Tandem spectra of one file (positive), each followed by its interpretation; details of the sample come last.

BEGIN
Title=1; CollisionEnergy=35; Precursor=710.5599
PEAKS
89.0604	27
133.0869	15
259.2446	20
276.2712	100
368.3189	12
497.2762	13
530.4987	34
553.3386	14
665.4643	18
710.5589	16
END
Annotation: Ion formula probably C41H76NO8+. Retention time: 6.3 min.

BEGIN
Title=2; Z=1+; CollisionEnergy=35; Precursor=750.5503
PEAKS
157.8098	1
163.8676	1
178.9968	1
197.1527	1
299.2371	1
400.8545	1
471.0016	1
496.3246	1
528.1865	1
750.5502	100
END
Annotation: Composition C41H77NNaO9+; not identified further. This ion alone may not settle the call. Retention time: 6.3 min.

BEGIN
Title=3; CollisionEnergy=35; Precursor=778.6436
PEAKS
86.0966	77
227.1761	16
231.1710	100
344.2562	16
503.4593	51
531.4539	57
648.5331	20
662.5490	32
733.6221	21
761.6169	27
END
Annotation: Ion formula probably C44H84N5O6+. Retention time: 6.3 min.
Annotated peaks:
86.0966: C5H12N+
227.1761: C12H23N2O2+
231.1710: C11H23N2O3+
503.4593: C32H59N2O2+
531.4539: C33H59N2O3+
733.6221: C43H81N4O5+ loss of CH3NO
761.6169: C44H81N4O6+ loss of NH3

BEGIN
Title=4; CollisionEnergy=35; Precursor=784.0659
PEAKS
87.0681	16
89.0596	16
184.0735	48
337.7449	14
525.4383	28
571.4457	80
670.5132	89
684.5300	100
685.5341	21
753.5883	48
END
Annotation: Small ions: 89.0596 C4H9O2+. Commonly read as 89.0596 (polyethylene glycol unit), though other structures fit. Retention time: 6.3 min.

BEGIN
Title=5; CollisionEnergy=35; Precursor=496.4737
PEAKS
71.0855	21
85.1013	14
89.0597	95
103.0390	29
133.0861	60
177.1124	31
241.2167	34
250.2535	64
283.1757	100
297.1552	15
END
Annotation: Small ions: 103.0390 C4H7O3+, 89.0597 C4H9O2+, 85.1013 C6H13+, 71.0855 C5H11+. Commonly read as 89.0597 (polyethylene glycol unit), though other structures fit. The spectrum may be mixed. Retention time: 6.2 min.

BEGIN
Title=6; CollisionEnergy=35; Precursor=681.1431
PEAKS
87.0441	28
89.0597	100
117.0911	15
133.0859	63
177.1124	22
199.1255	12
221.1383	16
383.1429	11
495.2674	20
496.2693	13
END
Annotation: Small ions: 117.0911 C6H13O2+, 89.0597 C4H9O2+, 87.0441 C4H7O2+. Commonly read as 89.0597 (polyethylene glycol unit), though other structures fit. The spectrum may be mixed. Retention time: 6.2 min.

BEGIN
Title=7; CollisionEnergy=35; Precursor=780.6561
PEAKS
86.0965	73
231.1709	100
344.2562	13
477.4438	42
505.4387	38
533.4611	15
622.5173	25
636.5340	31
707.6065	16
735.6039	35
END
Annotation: Small ions: 86.0965 C5H12N+. Commonly read as 86.0965 (leucine or isoleucine immonium), though other structures fit. Retention time: 6.3 min.

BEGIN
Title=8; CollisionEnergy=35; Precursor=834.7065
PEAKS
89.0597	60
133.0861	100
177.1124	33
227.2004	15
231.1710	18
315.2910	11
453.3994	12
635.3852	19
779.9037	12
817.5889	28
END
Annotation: Small ions: 89.0597 C4H9O2+. Commonly read as 89.0597 (polyethylene glycol unit), though other structures fit. The spectrum may be mixed. Retention time: 6.3 min.

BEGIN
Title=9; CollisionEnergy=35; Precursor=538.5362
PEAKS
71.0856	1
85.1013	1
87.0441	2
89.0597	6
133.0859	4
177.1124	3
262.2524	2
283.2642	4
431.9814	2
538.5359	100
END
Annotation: Small ions: 89.0597 C4H9O2+, 87.0441 C4H7O2+, 85.1013 C6H13+, 71.0856 C5H11+. Commonly read as 89.0597 (polyethylene glycol unit), though other structures fit. The spectrum may be mixed. Retention time: 6.2 min.

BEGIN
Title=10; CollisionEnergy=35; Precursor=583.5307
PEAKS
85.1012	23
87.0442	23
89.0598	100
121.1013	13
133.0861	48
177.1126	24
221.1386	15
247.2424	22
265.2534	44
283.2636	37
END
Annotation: C36H71O5+; most likely C36H70O5 as [M+H]+. No structure assigned. The spectrum may be mixed. Retention time: 6.2 min.
Annotated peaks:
85.1012: C6H13+
87.0442: C4H7O2+
121.1013: C9H13+
247.2424: C18H31+
265.2534: C18H33O+
283.2636: C18H35O2+

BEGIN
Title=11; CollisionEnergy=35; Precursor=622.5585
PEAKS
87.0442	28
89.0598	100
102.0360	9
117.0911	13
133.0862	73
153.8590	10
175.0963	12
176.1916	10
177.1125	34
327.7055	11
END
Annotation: Small ions: 117.0911 C6H13O2+, 89.0598 C4H9O2+, 87.0442 C4H7O2+. Commonly read as 89.0598 (polyethylene glycol unit), though other structures fit. The spectrum may be mixed. Retention time: 6.2 min.

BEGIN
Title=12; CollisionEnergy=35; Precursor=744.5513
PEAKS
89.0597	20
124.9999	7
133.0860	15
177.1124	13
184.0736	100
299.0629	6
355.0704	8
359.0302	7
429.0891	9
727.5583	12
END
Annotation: Small ions: 89.0597 C4H9O2+. Commonly read as 89.0597 (polyethylene glycol unit), though other structures fit. The spectrum may be mixed. Retention time: 6.2 min.

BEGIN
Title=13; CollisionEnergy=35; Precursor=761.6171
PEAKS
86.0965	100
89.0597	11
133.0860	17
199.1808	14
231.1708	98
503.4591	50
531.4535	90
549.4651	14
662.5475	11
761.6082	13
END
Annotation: Ion formula probably C44H81N4O6+. This ion alone may not settle the call. Retention time: 6.3 min.
Annotated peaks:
86.0965: C5H12N+
199.1808: C11H23N2O+
231.1708: C11H23N2O3+
503.4591: C32H59N2O2+
531.4535: C33H59N2O3+
549.4651: C33H61N2O4+
662.5475: C39H72N3O5+ loss of C5H9NO
761.6082: C44H81N4O6+ (precursor)

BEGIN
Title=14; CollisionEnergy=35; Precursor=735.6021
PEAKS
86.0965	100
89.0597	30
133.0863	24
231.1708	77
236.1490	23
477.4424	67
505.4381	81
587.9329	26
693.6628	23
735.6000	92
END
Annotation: Small ions: 89.0597 C4H9O2+, 86.0965 C5H12N+. Commonly read as 89.0597 (polyethylene glycol unit), 86.0965 (leucine or isoleucine immonium), though other structures fit. The spectrum may be mixed. Retention time: 6.3 min.

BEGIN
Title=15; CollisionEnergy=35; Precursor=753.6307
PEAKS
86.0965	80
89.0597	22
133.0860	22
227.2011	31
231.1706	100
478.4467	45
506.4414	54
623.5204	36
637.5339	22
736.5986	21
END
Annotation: Small ions: 89.0597 C4H9O2+, 86.0965 C5H12N+. Commonly read as 89.0597 (polyethylene glycol unit), 86.0965 (leucine or isoleucine immonium), though other structures fit. Retention time: 6.3 min.

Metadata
Sample origin: Homo sapiens
Acquired on: Obitrap ID-X Tribrid
Method: reversed-phase C18, positive ESI, lipidomics
Material: tibial bone
Clinical group: deceased body donor
Time: 219 days post-mortem
Decomposition stage: Skeletonised
Project: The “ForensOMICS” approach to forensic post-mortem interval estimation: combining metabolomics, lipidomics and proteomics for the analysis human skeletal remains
